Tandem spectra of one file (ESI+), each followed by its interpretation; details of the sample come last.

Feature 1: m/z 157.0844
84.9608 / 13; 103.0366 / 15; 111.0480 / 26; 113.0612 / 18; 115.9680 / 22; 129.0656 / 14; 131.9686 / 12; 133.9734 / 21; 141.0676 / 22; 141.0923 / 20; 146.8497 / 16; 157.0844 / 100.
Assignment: Tentative composition C6H14NaO3+. This scan alone may not settle the call. Some main peaks are unassigned, so the spectrum may be mixed. It comes off at 0.9 min.

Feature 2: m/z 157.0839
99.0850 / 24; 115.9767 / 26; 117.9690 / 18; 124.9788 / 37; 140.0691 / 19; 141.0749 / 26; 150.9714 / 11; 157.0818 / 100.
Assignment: Tentative composition C6H14NaO3+. This scan alone may not settle the call. Some main peaks are unassigned, so the spectrum may be mixed. It comes off at 1.0 min.

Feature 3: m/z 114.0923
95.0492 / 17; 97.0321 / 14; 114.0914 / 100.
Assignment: Tentative composition C6H12NO+. It comes off at 1.1 min.

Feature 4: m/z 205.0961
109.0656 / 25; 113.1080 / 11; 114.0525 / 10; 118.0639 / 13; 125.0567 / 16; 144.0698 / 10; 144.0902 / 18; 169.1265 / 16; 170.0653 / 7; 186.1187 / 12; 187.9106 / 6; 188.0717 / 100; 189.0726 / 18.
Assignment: Likely formula C11H12N2O2 ([M+H]+, ion C11H13N2O2+). It comes off at 1.1 min.
Chance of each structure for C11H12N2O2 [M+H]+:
  2-(1H-indol-3-ylmethylamino)acetic acid, O=C(O)CNCc1c[nH]c2ccccc12: 14%
  something else: 86%
Peaks:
  109.0656 = C7H9O+ loss of C4H4N2O
  118.0639 = C8H8N+ loss of C3H5NO2
  188.0717 = C11H10NO2+ loss of NH3

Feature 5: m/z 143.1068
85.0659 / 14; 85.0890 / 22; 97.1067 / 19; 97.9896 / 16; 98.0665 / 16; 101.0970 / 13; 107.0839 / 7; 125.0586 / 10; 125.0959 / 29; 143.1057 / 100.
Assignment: Likely formula C8H14O2 ([M+H]+, ion C8H15O2+). It comes off at 1.3 min.

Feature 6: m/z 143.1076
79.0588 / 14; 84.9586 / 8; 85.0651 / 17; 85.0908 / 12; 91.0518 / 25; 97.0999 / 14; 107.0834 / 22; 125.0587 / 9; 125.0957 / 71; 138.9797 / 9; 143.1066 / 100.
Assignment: Likely formula C8H14O2 ([M+H]+, ion C8H15O2+). This scan alone may not settle the call. It comes off at 1.3 min.
Peaks:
  85.0651 = C5H9O+ loss of C3H6O
  97.0999 = C7H13+ loss of CH2O2
  125.0957 = C8H13O+ loss of H2O
  143.1066 = C8H15O2+ (precursor)

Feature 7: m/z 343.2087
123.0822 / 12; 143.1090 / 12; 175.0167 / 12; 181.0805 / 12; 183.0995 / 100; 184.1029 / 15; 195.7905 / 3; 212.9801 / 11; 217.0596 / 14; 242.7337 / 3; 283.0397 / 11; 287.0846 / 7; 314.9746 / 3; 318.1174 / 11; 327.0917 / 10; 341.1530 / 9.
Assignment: Composition C16H32NaO6+; not identified further. This scan alone may not settle the call. It comes off at 1.3 min.
Peaks:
  123.0822 = C8H11O+

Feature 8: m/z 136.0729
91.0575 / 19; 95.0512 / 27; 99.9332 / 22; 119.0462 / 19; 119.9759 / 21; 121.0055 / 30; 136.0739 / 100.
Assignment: Tentative composition C6H11NNaO+. This scan alone may not settle the call. It comes off at 1.3 min.

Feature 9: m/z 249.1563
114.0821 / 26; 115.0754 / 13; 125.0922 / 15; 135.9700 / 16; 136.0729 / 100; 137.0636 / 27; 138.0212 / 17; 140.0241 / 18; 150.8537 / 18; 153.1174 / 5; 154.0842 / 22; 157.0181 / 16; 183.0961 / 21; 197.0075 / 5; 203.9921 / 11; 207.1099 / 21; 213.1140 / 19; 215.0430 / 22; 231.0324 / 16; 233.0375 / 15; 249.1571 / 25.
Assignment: Composition C12H22N2NaO2+; not identified further. This scan alone may not settle the call. It comes off at 1.3 min.

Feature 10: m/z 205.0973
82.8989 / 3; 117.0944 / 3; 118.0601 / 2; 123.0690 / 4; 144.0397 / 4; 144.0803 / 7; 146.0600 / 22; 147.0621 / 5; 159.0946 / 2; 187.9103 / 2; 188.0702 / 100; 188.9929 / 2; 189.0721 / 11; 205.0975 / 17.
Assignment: Likely Tryptophan, NC(Cc1c[nH]c2ccccc12)C(=O)O (C11H12N2O2, [M+H]+). Class: Indoles and derivatives. This scan alone may not settle the call. It comes off at 1.4 min.
Chance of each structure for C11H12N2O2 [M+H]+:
  Tryptophan, NC(Cc1c[nH]c2ccccc12)C(=O)O: 72%
  something else: 28%
Peaks:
  144.0803 = C10H10N+ loss of CH3NO2
  146.0600 = C9H8NO+ loss of C2H5NO
  188.0702 = C11H10NO2+ loss of NH3
  205.0975 = C11H13N2O2+ (precursor)

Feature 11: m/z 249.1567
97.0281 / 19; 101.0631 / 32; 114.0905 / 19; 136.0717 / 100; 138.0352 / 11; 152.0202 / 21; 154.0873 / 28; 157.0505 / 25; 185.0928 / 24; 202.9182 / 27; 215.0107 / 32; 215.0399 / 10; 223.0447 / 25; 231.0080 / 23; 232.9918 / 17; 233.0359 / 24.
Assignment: Composition C12H22N2NaO2+; not identified further. This scan alone may not settle the call. Some main peaks are unassigned, so the spectrum may be mixed. It comes off at 1.4 min.

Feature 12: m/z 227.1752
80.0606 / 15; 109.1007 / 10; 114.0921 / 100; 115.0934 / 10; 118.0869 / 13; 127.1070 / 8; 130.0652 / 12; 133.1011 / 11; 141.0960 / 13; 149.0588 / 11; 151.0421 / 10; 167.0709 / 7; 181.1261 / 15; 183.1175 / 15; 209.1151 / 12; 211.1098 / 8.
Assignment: Composition C12H23N2O2+; not identified further. This scan alone may not settle the call. It comes off at 1.4 min.
Peaks:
  109.1007 = C8H13+
  114.0921 = C6H12NO+
  118.0869 = C5H12NO2+
  133.1011 = C10H13+ loss of C2H10N2O2

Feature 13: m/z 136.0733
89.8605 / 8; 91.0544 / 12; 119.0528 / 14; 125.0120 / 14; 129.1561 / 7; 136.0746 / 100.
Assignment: Tentative composition C6H11NNaO+. This scan alone may not settle the call. It comes off at 1.4 min.

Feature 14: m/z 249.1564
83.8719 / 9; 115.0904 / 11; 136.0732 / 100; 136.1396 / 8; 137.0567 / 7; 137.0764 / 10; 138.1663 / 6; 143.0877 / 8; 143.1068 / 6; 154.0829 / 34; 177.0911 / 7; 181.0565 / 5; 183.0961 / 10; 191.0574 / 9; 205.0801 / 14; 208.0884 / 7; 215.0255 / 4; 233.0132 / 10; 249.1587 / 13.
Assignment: Composition C12H22N2NaO2+; not identified further. This scan alone may not settle the call. It comes off at 1.4 min.
Peaks:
  136.0732 = C6H11NNaO+
  137.0567 = C6H10NaO2+
  143.1068 = C8H15O2+
  154.0829 = C6H13NNaO2+ loss of C6H9N
  249.1587 = C12H22N2NaO2+ (precursor)

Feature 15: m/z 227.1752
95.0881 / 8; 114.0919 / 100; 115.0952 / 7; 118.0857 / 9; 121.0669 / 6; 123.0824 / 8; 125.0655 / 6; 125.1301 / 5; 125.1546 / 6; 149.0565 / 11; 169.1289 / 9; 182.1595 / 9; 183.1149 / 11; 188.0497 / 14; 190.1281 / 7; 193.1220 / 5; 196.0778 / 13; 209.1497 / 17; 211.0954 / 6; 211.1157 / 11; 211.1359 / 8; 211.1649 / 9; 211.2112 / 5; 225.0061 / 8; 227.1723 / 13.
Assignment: Composition C12H23N2O2+; not identified further. This scan alone may not settle the call. It comes off at 1.4 min.
Peaks:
  114.0919 = C6H12NO+
  118.0857 = C5H12NO2+
  123.0824 = C8H11O+
  183.1149 = C9H15N2O2+ loss of C3H8

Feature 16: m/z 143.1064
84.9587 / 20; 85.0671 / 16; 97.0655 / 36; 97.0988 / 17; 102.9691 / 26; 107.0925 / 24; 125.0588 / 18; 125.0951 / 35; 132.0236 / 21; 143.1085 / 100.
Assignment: Likely formula C8H14O2 ([M+H]+, ion C8H15O2+). It comes off at 1.6 min.

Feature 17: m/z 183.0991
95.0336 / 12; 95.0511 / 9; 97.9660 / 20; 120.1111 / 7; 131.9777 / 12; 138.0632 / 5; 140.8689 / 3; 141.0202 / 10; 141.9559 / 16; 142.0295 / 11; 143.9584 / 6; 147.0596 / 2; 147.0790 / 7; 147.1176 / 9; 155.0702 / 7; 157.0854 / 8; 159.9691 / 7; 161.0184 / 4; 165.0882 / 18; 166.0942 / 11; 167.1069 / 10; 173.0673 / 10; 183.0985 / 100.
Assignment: Tentative composition C8H16NaO3+. It comes off at 1.6 min.

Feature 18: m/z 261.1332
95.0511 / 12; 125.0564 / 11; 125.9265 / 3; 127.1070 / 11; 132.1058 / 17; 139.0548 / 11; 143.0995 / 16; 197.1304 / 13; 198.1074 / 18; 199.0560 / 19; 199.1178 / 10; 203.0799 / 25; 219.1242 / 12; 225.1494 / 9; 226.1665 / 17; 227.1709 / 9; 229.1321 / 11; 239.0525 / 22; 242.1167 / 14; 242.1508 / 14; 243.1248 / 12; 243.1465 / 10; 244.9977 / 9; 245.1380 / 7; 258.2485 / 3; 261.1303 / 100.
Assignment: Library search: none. No formula scored well. Precursor loses H2O to 243.1248, C2H2O to 219.1242. Small ions: 95.0511 C6H7O+. It comes off at 1.7 min.

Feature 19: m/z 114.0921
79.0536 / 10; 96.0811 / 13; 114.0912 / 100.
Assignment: [M+H]+ of C6H11NO; best candidate, uncertain: Caprolactam, OC1=NCCCCC1. This scan alone may not settle the call. It comes off at 1.8 min.
Chance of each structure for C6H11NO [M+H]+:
  Caprolactam, OC1=NCCCCC1: 57%
  Cyclohexanone oxime, ON=C1CCCCC1: 4%
  4-iminocyclohexan-1-ol, N=C1CCC(O)CC1: 3%
  something else: 36%
Peaks:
  79.0536 = C6H7+ loss of H2O + NH3
  96.0811 = C6H10N+ loss of H2O
  114.0912 = C6H12NO+ (precursor)

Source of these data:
Species: Homo sapiens
Mass spectrometer: maXis
Run details: clinical group: healthy; method: reverse phase C18, positive ESI, Maxis Impact II; time: Week 8; material: skin swab, armpit
Data set: Lululemon clothes study
